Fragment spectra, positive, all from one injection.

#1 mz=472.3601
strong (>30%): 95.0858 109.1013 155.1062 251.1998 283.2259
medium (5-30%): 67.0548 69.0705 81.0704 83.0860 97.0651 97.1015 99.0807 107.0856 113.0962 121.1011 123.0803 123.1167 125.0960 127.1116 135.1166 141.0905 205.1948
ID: By mass alone: 109.1013 C8H13+, 97.1015 C7H13+, 97.0651 C6H9O+, 95.0858 C7H11+, 83.0860 C6H11+, 81.0704 C6H9+, 69.0705 C5H9+, 67.0548 C5H7+. tR 12.0 min.

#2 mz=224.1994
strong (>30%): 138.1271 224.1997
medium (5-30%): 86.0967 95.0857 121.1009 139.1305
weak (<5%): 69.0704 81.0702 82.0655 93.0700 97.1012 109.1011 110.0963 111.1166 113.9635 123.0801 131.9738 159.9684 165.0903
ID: By mass alone: 95.0857 C7H11+, 86.0967 C5H12N+. tR 12.1 min.

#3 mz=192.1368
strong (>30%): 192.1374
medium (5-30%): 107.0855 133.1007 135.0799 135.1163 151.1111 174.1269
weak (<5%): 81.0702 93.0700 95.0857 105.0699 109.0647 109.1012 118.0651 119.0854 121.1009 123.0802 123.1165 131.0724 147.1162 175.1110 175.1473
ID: Precursor loses NH3 to 175.1110, H2O to 174.1269, CH3NO to 147.1162. By mass alone: 95.0857 C7H11+, 93.0700 C7H9+, 81.0702 C6H9+. tR 12.1 min.

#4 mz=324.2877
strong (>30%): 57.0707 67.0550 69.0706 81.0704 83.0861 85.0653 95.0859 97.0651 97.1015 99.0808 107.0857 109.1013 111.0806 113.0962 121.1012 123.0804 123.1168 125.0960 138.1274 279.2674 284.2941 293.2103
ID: Precursor loses CH3NO to 279.2674. By mass alone: 109.1013 C8H13+, 107.0857 C8H11+, 99.0808 C6H11O+, 97.1015 C7H13+, 97.0651 C6H9O+, 95.0859 C7H11+, 85.0653 C5H9O+, 83.0861 C6H11+, 81.0704 C6H9+, 69.0706 C5H9+, 67.0550 C5H7+, 57.0707 C4H9+. tR 12.1 min.

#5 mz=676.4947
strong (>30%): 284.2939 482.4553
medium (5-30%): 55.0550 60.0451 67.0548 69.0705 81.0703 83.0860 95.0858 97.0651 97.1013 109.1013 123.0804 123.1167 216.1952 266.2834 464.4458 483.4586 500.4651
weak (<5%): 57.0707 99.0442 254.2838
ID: Precursor loses C6H8O6 to 500.4651. By mass alone: 109.1013 C8H13+, 97.1013 C7H13+, 95.0858 C7H11+, 83.0860 C6H11+, 81.0703 C6H9+, 69.0705 C5H9+, 67.0548 C5H7+, 60.0451 C2H6NO+, 55.0550 C4H7+. tR 12.2 min.

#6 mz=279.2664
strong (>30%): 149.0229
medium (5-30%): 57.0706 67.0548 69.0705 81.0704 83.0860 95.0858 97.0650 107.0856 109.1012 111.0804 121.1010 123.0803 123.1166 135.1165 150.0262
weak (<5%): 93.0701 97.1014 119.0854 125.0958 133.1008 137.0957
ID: By mass alone: 107.0856 C8H11+, 69.0705 C5H9+, 67.0548 C5H7+, 57.0706 C4H9+. tR 12.2 min.

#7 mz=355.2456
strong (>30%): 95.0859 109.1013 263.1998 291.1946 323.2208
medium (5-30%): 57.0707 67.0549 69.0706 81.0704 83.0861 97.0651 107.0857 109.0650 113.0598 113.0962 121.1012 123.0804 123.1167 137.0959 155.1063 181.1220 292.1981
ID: Precursor loses CH4O to 323.2208. By mass alone: 109.1013 C8H13+, 107.0857 C8H11+, 97.0651 C6H9O+, 95.0859 C7H11+, 83.0861 C6H11+, 81.0704 C6H9+, 69.0706 C5H9+, 67.0549 C5H7+, 57.0707 C4H9+. tR 12.2 min.

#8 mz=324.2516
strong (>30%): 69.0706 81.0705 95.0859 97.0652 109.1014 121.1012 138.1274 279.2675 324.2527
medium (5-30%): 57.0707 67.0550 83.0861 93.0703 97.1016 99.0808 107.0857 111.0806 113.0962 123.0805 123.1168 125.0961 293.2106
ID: Precursor loses CH5N to 293.2106. By mass alone: 109.1014 C8H13+, 107.0857 C8H11+, 99.0808 C6H11O+, 97.1016 C7H13+, 97.0652 C6H9O+, 95.0859 C7H11+, 93.0703 C7H9+, 83.0861 C6H11+, 81.0705 C6H9+, 69.0706 C5H9+, 67.0550 C5H7+, 57.0707 C4H9+. tR 12.2 min.

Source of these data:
Source given for the study: environmental samples
Method: laboratory 12
Material: algae extract
Extract: PPL solid-phase extraction
Data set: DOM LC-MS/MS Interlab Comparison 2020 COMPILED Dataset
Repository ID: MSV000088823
